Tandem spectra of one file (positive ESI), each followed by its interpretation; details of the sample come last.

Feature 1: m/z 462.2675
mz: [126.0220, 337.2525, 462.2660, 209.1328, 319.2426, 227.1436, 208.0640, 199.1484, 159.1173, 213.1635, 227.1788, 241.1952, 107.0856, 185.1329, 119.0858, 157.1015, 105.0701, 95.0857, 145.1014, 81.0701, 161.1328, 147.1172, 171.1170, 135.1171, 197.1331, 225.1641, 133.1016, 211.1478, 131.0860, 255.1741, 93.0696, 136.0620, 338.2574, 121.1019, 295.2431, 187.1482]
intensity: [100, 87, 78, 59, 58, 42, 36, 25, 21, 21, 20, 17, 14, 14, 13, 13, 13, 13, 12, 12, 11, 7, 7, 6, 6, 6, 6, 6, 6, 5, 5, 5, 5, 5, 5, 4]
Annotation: Best ion formula, uncertain: C26H40NO4S+. Confidence 0.64. Eluted at 273 s.
Annotated peaks: m/z 462.2660 C26H40NO4S+ (precursor); m/z 337.2525 C24H33O+ (loss of C2H7NO3S); m/z 319.2426 C24H31+ (loss of C2H9NO4S); m/z 295.2431 C22H31+ (loss of C4H9NO4S); m/z 255.1741 C18H23O+; m/z 241.1952 C18H25+; m/z 227.1788 C17H23+; m/z 227.1436 C16H19O+; m/z 225.1641 C17H21+; m/z 213.1635 C16H21+; m/z 211.1478 C16H19+; m/z 209.1328 C16H17+; m/z 208.0640 C7H14NO4S+; m/z 199.1484 C15H19+; m/z 197.1331 C15H17+; m/z 187.1482 C14H19+; m/z 185.1329 C14H17+; m/z 171.1170 C13H15+; m/z 161.1328 C12H17+; m/z 159.1173 C12H15+; m/z 157.1015 C12H13+; m/z 147.1172 C11H15+; m/z 145.1014 C11H13+; m/z 135.1171 C10H15+; m/z 133.1016 C10H13+; m/z 131.0860 C10H11+; m/z 126.0220 C2H8NO3S+; m/z 121.1019 C9H13+; m/z 119.0858 C9H11+; m/z 107.0856 C8H11+; m/z 105.0701 C8H9+; m/z 95.0857 C7H11+; m/z 93.0696 C7H9+; m/z 81.0701 C6H9+

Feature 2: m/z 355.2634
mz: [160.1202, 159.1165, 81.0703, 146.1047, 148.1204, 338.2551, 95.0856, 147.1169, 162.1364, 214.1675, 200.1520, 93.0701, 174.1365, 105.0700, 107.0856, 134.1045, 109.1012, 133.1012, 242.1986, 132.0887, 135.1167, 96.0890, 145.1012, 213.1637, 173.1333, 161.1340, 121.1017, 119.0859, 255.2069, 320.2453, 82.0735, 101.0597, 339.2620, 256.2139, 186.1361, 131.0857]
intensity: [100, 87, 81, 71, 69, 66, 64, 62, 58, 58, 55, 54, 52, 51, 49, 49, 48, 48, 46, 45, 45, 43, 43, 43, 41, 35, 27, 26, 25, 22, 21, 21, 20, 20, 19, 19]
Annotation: Best ion formula, uncertain: C24H35O2+. Some main peaks are unassigned, so the spectrum may be mixed. Eluted at 273 s.

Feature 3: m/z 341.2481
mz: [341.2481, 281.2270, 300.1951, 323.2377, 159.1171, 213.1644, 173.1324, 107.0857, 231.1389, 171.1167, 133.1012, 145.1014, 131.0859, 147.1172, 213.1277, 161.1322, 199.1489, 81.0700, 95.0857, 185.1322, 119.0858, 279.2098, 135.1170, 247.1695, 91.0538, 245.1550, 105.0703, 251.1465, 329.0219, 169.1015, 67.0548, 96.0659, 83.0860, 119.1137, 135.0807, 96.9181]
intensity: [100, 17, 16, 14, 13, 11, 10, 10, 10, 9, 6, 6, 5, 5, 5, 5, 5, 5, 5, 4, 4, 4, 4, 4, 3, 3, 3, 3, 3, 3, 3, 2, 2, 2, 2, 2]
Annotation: C23H33O2+; most likely C23H36O4 as [M+H-2H2O]+. No structure assigned. Likely class: Steroids and steroid derivatives. Confidence 0.81. Eluted at 274 s.
Possible structures for C23H36O4 [M+H-2H2O]+ (probability): CC(CC(=O)O)C1CCC2C3C=CC4CC(O)CCC4(C)C3CC(O)C12C 8%; CC(CC(=O)O)C1C=CC2C3C(O)CC4CC(O)CCC4(C)C3CCC12C (in silico) 3%; not listed 89%
Annotated peaks: m/z 341.2481 C23H33O2+ (precursor); m/z 323.2377 C23H31O+ (loss of H2O); m/z 281.2270 C21H29+ (loss of C2H4O2); m/z 247.1695 C16H23O2+ (loss of C7H10); m/z 231.1389 C15H19O2+ (loss of C8H14); m/z 213.1644 C16H21+ (loss of C7H12O2); m/z 213.1277 C15H17O+ (loss of C8H16O); m/z 199.1489 C15H19+ (loss of C8H14O2); m/z 185.1322 C14H17+ (loss of C9H16O2); m/z 173.1324 C13H17+ (loss of C10H16O2); m/z 171.1167 C13H15+ (loss of C10H18O2); m/z 169.1015 C13H13+ (loss of C10H20O2); m/z 161.1322 C12H17+ (loss of C11H16O2); m/z 159.1171 C12H15+ (loss of C11H18O2); m/z 147.1172 C11H15+ (loss of C12H18O2); m/z 145.1014 C11H13+ (loss of C12H20O2); m/z 135.1170 C10H15+; m/z 135.0807 C9H11O+; m/z 133.1012 C10H13+; m/z 131.0859 C10H11+; m/z 119.0858 C9H11+; m/z 107.0857 C8H11+; m/z 105.0703 C8H9+; m/z 95.0857 C7H11+; m/z 91.0538 C7H7+; m/z 83.0860 C6H11+; m/z 81.0700 C6H9+; m/z 67.0548 C5H7+

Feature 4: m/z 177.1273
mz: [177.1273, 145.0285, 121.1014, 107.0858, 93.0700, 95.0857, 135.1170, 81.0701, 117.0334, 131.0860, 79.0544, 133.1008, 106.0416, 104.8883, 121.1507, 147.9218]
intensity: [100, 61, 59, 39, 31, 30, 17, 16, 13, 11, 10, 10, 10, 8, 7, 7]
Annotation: The ion is C12H17O+. A better scan would help confirm this. Confidence 0.96. Eluted at 276 s.
Annotated peaks: m/z 177.1273 C12H17O+ (precursor); m/z 135.1170 C10H15+ (loss of C2H2O); m/z 133.1008 C10H13+ (loss of C2H4O); m/z 131.0860 C10H11+ (loss of C2H6O); m/z 121.1014 C9H13+ (loss of C3H4O); m/z 107.0858 C8H11+ (loss of C4H6O); m/z 106.0416 C7H6O+•; m/z 95.0857 C7H11+ (loss of C5H6O); m/z 93.0700 C7H9+ (loss of C5H8O); m/z 81.0701 C6H9+ (loss of C6H8O); m/z 79.0544 C6H7+ (loss of C6H10O)

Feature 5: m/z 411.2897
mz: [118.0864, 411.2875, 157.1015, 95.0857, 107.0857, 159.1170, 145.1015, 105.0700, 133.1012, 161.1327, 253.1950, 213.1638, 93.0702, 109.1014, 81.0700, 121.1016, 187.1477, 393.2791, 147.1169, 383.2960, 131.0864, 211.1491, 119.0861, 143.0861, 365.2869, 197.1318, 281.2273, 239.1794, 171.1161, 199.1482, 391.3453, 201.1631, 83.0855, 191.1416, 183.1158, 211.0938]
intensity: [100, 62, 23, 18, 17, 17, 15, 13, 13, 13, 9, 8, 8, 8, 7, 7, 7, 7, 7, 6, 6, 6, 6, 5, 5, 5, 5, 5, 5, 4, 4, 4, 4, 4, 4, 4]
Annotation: Best ion formula, uncertain: C27H39O3+. Confidence 0.74. Eluted at 278 s.
Annotated peaks: m/z 411.2875 C27H39O3+ (precursor); m/z 393.2791 C27H37O2+ (loss of H2O); m/z 383.2960 C26H39O2+ (loss of CO); m/z 281.2273 C21H29+ (loss of C6H10O3); m/z 253.1950 C19H25+ (loss of C8H14O3); m/z 239.1794 C18H23+ (loss of C9H16O3); m/z 213.1638 C16H21+ (loss of C11H18O3); m/z 211.1491 C16H19+; m/z 201.1631 C15H21+; m/z 199.1482 C15H19+; m/z 197.1318 C15H17+; m/z 187.1477 C14H19+; m/z 171.1161 C13H15+; m/z 161.1327 C12H17+; m/z 159.1170 C12H15+; m/z 157.1015 C12H13+; m/z 147.1169 C11H15+; m/z 145.1015 C11H13+; m/z 143.0861 C11H11+; m/z 133.1012 C10H13+; m/z 131.0864 C10H11+; m/z 121.1016 C9H13+; m/z 119.0861 C9H11+; m/z 109.1014 C8H13+; m/z 107.0857 C8H11+; m/z 105.0700 C8H9+; m/z 95.0857 C7H11+; m/z 93.0702 C7H9+; m/z 83.0855 C6H11+; m/z 81.0700 C6H9+

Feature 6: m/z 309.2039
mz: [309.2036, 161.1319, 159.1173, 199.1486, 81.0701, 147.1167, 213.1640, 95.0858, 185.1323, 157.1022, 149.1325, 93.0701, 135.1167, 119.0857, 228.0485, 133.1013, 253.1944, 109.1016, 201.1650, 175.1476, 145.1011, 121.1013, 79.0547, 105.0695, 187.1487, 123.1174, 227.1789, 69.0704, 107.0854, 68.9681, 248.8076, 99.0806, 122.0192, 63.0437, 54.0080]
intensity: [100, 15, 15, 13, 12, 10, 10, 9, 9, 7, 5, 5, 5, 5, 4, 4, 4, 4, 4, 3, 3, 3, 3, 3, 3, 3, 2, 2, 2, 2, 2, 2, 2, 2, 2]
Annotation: Best ion formula, uncertain: C16H30NaO4+. Confidence 0.76. Eluted at 280 s.
Annotated peaks: m/z 309.2036 C16H30NaO4+ (precursor); m/z 213.1640 C16H21+ (loss of H9NaO4); m/z 201.1650 C15H21+ (loss of CH9NaO4); m/z 199.1486 C15H19+ (loss of CH11NaO4); m/z 187.1487 C14H19+ (loss of C2H11NaO4); m/z 185.1323 C14H17+ (loss of C2H13NaO4); m/z 175.1476 C13H19+ (loss of C3H11NaO4); m/z 161.1319 C12H17+ (loss of C4H13NaO4); m/z 159.1173 C12H15+ (loss of C4H15NaO4); m/z 157.1022 C12H13+ (loss of C4H17NaO4); m/z 149.1325 C11H17+ (loss of C5H13NaO4); m/z 147.1167 C11H15+ (loss of C5H15NaO4); m/z 145.1011 C11H13+ (loss of C5H17NaO4); m/z 135.1167 C10H15+ (loss of C6H15NaO4); m/z 133.1013 C10H13+ (loss of C6H17NaO4); m/z 123.1174 C9H15+ (loss of C7H15NaO4); m/z 121.1013 C9H13+ (loss of C7H17NaO4); m/z 119.0857 C9H11+ (loss of C7H19NaO4); m/z 109.1016 C8H13+; m/z 107.0854 C8H11+; m/z 105.0695 C8H9+; m/z 99.0806 C6H11O+; m/z 95.0858 C7H11+; m/z 93.0701 C7H9+; m/z 81.0701 C6H9+; m/z 79.0547 C6H7+; m/z 69.0704 C5H9+; m/z 63.0437 C2H7O2+

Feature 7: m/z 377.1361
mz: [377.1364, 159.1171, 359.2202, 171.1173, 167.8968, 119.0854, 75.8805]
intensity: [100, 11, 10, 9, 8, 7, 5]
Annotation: The ion is C21H22NaO5+. A better scan would help confirm this. Confidence 0.94. Eluted at 284 s.
Possible structures for C21H22O5 [M+Na]+ (probability): isoxanthohumol, COc1cc(O)c(CC=C(C)C)c2c1C(=O)CC(c1ccc(O)cc1)O2 24%; 6-Methyl-8-prenylnaringenin, CC(C)=CCc1c(O)c(C)c(O)c2c1OC(c1ccc(O)cc1)CC2=O 4%; not listed 72%
Annotated peaks: m/z 377.1364 C21H22NaO5+ (precursor); m/z 171.1173 C13H15+; m/z 159.1171 C12H15+; m/z 119.0854 C9H11+

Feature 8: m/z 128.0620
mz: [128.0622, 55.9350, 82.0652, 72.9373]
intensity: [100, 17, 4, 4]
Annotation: Reads as inorganic or metal-containing ion. A better scan would help confirm this. Confidence 0.78. Eluted at 285 s.

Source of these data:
Organism: Mus musculus
MS platform: Q Exactive
This injection: setting: chronic disruption of rhythms; latitude and longitude as deposited: 40.10 N, 107.25 W; material: feces; social defeat: SD; method: C18 reverse phase, positive mode, Q Exactive; time: day 62; strain: C57BL/6N; treatment: heat-killed Mycobacterium vaccae immunization (vs vehicle)
Title: ONR Primary - Stool
Tags: GNPS, stool, sleep, metabolomics
